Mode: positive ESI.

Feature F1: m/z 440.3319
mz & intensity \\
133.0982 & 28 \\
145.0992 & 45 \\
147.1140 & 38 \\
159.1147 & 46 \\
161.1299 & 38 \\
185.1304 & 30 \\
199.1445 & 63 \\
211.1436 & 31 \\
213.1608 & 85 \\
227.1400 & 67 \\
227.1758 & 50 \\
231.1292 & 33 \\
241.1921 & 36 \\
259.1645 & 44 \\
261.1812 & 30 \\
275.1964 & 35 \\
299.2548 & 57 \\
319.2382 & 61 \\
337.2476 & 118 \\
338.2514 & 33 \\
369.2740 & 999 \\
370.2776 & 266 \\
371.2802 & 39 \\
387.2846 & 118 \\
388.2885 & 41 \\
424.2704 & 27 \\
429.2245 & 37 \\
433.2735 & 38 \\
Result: [M+NH4]+ of C25H42O5; probably Cholic Acid, Methyl Ester, COC(=O)CCC(C)C1CCC2C3C(O)CC4CC(O)CCC4(C)C3CC(O)C12C or a near isomer. Likely class: Steroids and steroid derivatives. Confidence 0.89. RT 357 s.
Peaks:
387.2846 C25H39O3+
369.2740 C25H37O2+
337.2476 C24H33O+
299.2548 C18H35O3+
227.1400 C16H19O+
213.1608 C16H21+
159.1147 C12H15+
145.0992 C11H13+
Candidates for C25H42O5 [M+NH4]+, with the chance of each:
Cholic Acid, Methyl Ester, COC(=O)CCC(C)C1CCC2C3C(O)CC4CC(O)CCC4(C)C3CC(O)C12C: 0.27
CC(CC(C)C1CCC2C3C(O)CC4CC(O)CCC4(C)C3CC(O)C12C)C(=O)O: 0.06
COC(=O)CCC(C)C1CC(O)C2C3C(O)CC4CC(O)CCC4(C)C3CCC12C: 0.03
something else: 0.64

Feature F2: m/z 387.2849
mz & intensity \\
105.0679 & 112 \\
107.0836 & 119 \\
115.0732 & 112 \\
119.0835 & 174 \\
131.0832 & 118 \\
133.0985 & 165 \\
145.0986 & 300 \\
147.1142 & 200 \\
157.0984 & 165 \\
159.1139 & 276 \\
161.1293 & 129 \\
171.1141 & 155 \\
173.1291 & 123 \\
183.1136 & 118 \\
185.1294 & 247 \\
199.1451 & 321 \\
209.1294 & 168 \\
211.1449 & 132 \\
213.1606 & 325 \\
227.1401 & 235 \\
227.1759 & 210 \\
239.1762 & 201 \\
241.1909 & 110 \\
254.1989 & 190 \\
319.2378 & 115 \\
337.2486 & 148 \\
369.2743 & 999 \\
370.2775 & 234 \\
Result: Ion formula probably C25H39O3+. Another ion of the same compound would help confirm this. Much of the strong signal is not assigned to this ion. RT 358 s.

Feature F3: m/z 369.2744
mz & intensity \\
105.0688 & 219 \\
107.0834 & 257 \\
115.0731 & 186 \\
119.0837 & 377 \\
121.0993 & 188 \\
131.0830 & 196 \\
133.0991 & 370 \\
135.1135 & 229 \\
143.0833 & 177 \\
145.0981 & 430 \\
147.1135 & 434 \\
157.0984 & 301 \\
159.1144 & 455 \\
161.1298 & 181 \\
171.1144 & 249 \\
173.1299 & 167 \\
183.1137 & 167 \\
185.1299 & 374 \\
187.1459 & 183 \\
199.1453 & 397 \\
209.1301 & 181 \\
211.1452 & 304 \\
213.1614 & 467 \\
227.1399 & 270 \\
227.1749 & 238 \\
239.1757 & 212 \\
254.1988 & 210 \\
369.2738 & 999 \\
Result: Ion C25H37O2+, likely [M+H-2H2O]+ of C25H40O4; structure open. RT 358 s.

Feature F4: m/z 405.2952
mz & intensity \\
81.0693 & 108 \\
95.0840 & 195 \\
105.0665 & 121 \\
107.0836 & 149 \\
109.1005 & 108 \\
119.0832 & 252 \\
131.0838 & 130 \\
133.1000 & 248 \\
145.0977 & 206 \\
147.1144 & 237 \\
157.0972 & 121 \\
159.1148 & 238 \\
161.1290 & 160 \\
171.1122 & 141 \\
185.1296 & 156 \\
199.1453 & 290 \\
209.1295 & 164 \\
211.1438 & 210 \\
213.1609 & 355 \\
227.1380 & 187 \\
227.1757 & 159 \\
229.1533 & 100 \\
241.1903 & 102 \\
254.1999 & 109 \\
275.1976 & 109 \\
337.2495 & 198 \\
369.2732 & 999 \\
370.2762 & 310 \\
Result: Composition C25H41O4+; not identified further. This scan alone may not settle the call. RT 359 s.

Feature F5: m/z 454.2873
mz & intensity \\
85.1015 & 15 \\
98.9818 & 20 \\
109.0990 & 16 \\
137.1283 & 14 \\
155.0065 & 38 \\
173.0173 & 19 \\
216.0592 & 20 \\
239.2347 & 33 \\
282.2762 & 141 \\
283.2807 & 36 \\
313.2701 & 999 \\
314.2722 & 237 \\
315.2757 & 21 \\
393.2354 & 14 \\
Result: Tentatively the lipid LPE 16:0 (C21H44NO7P, [M+H]+). Confidence 0.61. RT 387 s.
Peaks:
313.2701 C19H37O3+
282.2762 C18H36NO+

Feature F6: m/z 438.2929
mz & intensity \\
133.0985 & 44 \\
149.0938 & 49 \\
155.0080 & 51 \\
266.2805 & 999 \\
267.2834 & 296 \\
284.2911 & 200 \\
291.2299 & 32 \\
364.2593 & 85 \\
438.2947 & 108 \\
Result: Tentatively the lipid LPE O-16:1 (C21H44NO6P, [M+H]+). This scan alone may not settle the call. Confidence 0.59. RT 400 s.
Peaks:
438.2947 C21H45NO6P+ (precursor)
364.2593 C18H39NO4P+
284.2911 C18H38NO+
266.2805 C18H36N+
155.0080 C3H8O5P+
149.0938 C10H13O+

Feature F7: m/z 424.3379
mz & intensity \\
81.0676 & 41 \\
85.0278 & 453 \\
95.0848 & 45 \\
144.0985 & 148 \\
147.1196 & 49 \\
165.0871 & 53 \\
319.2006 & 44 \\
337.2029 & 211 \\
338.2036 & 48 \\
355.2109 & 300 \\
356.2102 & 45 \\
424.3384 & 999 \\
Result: Ion formula probably C25H46NO4+. This scan alone may not settle the call. RT 407 s.

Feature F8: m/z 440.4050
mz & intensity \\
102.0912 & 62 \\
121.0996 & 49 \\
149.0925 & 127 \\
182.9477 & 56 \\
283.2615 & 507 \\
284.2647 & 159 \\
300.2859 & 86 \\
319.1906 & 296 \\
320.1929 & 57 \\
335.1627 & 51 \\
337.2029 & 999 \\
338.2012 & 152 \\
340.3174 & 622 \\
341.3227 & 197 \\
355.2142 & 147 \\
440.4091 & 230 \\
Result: Composition C27H54NO3+; not identified further. This scan alone may not settle the call. Much of the strong signal is not assigned to this ion. RT 452 s.

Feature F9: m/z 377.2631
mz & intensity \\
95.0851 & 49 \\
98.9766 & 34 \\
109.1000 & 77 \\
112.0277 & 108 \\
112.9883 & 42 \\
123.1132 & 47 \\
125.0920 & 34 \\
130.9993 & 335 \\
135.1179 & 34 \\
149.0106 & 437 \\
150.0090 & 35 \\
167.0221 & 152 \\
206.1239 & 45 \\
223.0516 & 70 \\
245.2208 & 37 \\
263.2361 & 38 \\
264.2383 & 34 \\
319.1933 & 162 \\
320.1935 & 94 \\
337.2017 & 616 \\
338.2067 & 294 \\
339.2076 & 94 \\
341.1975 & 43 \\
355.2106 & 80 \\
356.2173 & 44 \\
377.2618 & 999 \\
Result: Composition C21H38NaO4+; not identified further. Another ion of the same compound would help confirm this. Much of the strong signal is not assigned to this ion. RT 452 s.

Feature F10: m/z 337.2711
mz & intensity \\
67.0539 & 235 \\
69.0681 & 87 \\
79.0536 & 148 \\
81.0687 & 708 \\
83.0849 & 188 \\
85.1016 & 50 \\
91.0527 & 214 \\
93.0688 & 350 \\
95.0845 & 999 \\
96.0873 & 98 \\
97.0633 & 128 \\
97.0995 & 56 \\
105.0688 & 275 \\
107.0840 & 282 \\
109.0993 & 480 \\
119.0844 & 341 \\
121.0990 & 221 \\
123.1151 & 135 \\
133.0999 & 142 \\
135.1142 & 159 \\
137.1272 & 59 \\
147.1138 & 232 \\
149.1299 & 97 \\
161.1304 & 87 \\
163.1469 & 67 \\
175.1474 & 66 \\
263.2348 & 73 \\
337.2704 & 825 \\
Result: Tentatively the lipid MG 18:2 (C21H38O4, [M+H-H2O]+). Confidence 0.57. RT 454 s.
Peaks:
337.2704 C21H37O3+ (precursor)
263.2348 C18H31O+
175.1474 C13H19+
163.1469 C12H19+
161.1304 C12H17+
133.0999 C10H13+
123.1151 C9H15+
121.0990 C9H13+
119.0844 C9H11+
109.0993 C8H13+
107.0840 C8H11+
105.0688 C8H9+
97.0995 C7H13+
97.0633 C6H9O+
95.0845 C7H11+
93.0688 C7H9+
91.0527 C7H7+
85.1016 C6H13+
83.0849 C6H11+
81.0687 C6H9+
79.0536 C6H7+
69.0681 C5H9+
67.0539 C5H7+

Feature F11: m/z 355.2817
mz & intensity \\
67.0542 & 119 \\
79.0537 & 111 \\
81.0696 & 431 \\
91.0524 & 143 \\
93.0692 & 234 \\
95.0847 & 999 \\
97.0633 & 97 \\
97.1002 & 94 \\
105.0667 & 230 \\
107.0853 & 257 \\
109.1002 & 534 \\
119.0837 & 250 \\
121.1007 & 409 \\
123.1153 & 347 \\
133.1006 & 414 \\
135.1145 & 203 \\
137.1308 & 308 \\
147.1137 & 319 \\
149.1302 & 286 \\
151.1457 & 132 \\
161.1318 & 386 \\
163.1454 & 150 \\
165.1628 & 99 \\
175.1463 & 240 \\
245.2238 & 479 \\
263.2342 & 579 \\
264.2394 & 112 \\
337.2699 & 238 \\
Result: Ion C21H39O4+, likely [M+H]+ of C21H38O4; structure open. Confidence 0.95. RT 455 s.
Peaks:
337.2699 C21H37O3+
263.2342 C18H31O+
245.2238 C18H29+
175.1463 C13H19+
165.1628 C12H21+
161.1318 C12H17+
149.1302 C11H17+
137.1308 C10H17+
133.1006 C10H13+
123.1153 C9H15+
121.1007 C9H13+
119.0837 C9H11+
109.1002 C8H13+
107.0853 C8H11+
97.1002 C7H13+
97.0633 C6H9O+
95.0847 C7H11+
93.0692 C7H9+
91.0524 C7H7+
81.0696 C6H9+
79.0537 C6H7+
67.0542 C5H7+

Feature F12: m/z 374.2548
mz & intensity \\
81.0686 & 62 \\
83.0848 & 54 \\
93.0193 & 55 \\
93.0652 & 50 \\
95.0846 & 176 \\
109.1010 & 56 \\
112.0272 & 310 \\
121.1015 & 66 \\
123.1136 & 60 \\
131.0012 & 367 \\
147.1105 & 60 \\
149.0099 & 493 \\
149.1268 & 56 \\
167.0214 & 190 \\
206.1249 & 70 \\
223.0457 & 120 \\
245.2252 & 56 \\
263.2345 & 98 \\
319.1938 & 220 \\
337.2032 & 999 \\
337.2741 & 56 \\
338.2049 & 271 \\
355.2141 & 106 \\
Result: By mass alone: 149.1268 C6H17N2O2+, 147.1105 C6H15N2O2+, 121.1015 C9H13+, 109.1010 C8H13+, 83.0848 C6H11+. RT 455 s.

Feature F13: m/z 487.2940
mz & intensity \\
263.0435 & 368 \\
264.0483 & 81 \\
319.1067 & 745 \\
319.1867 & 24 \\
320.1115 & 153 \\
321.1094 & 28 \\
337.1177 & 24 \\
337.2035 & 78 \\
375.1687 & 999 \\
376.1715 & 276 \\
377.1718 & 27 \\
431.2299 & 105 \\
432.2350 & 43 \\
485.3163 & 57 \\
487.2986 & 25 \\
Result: Tentatively CC(C)(C)c1cc2c(c(C(C)(C)C)c1)OP(=O)(O)Oc1c(cc(C(C)(C)C)cc1C(C)(C)C)C2 (C29H43O4P, [M+H]+). Likely class: Organic phosphoric acids and derivatives. Confidence 0.52. RT 463 s.
Peaks:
487.2986 C29H44O4P+ (precursor)
431.2299 C25H36O4P+
375.1687 C21H28O4P+
319.1067 C17H20O4P+
263.0435 C13H12O4P+
Candidates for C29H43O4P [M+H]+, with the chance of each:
CC(C)(C)c1cc2c(c(C(C)(C)C)c1)OP(=O)(O)Oc1c(cc(C(C)(C)C)cc1C(C)(C)C)C2: 0.52
CC(C)(C)c1ccc2c(C(C)(C)C)c1Cc1c(C(C)(C)C)ccc(c1C(C)(C)C)OP(=O)(O)O2: 0.04
COP1(=O)Oc2c(cc(C(C)(C)C)cc2C(C)(C)C)-c2cc(C(C)(C)C)cc(C(C)(C)C)c2O1: 0.04
CC(C)(C)c1cc2c(c(C(C)(C)C)c1)Cc1c(cc(C(C)(C)C)cc1C(C)(C)C)OP(=O)(O)O2: 0.04
something else: 0.36

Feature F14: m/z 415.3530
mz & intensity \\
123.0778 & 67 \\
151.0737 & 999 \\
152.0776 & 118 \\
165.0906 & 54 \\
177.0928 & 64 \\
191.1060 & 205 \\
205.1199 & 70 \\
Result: Ion C28H47O2+, likely [M+H]+ of C28H46O2; structure open. Likely class: Prenol lipids. Confidence 0.70. RT 521 s.
Peaks:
205.1199 C13H17O2+
191.1060 C12H15O2+
165.0906 C10H13O2+
151.0737 C9H11O2+
Candidates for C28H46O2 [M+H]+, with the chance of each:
CC(C)=CCCC(C)CCCC(C)CCCC1(C)CCc2cc(O)c(C)c(C)c2O1: 0.19
CC(C)=CCCC(C)CCCC(C)CCCC1(C)CCc2c(C)c(O)cc(C)c2O1: 0.13
something else: 0.68

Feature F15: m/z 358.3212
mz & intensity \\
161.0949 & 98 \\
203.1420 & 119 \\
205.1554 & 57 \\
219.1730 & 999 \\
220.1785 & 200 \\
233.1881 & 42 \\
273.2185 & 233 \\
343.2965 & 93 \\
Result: Tentative formulas, best first: C23H40N3+, score 0.59. RT 619 s.

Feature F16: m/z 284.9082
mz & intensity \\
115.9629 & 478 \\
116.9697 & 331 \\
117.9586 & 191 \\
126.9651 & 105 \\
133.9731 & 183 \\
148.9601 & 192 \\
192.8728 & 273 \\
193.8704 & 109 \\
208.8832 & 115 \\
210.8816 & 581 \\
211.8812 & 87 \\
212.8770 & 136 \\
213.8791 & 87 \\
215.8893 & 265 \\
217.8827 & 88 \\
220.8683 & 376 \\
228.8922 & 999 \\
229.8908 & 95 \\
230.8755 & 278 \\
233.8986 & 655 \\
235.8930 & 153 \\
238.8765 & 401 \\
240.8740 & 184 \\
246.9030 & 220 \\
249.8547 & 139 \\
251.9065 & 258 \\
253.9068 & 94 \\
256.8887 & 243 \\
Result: Likely inorganic or metal-containing ion. Confidence 0.80. RT 620 s.

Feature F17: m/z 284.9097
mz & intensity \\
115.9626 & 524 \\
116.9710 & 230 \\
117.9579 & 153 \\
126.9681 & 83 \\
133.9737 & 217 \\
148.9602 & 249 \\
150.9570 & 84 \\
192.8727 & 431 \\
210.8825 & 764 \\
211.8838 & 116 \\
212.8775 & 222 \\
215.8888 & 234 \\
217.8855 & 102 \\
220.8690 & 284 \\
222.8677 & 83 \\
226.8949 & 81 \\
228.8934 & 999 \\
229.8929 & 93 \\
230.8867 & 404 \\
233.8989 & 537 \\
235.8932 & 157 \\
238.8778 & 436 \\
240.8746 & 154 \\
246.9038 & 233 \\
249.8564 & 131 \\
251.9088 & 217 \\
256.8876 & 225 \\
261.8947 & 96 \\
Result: Likely inorganic or metal-containing ion. Confidence 0.80. RT 636 s.

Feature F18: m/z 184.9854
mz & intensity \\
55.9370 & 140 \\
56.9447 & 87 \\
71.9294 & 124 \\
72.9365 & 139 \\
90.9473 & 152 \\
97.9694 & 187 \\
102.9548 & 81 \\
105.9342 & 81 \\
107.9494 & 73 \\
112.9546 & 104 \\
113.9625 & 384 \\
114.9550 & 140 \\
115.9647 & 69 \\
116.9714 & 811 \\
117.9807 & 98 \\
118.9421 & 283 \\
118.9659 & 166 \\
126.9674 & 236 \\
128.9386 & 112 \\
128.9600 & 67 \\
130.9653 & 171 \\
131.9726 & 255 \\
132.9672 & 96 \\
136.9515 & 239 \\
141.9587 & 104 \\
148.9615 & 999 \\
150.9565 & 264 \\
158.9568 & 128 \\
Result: Likely inorganic or metal-containing ion. Confidence 0.80. RT 735 s.

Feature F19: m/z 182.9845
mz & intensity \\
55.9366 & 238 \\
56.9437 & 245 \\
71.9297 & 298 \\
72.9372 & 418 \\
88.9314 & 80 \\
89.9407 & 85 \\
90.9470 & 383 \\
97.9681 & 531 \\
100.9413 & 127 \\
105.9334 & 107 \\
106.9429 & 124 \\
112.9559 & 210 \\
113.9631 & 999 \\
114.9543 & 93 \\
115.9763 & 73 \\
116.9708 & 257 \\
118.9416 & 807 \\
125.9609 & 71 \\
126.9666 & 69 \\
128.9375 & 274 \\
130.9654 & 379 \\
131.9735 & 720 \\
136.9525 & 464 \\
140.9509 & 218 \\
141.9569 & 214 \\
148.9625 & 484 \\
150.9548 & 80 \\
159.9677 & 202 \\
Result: Likely inorganic or metal-containing ion. Confidence 0.80. RT 741 s.

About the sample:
Sample origin: Mus musculus
Mass spectrometer: impact
Study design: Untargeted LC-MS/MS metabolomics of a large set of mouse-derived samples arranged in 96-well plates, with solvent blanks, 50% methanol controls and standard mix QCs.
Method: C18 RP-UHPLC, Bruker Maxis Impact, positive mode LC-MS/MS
Tags: GNPS, Metabolomics, mus musculus
MassIVE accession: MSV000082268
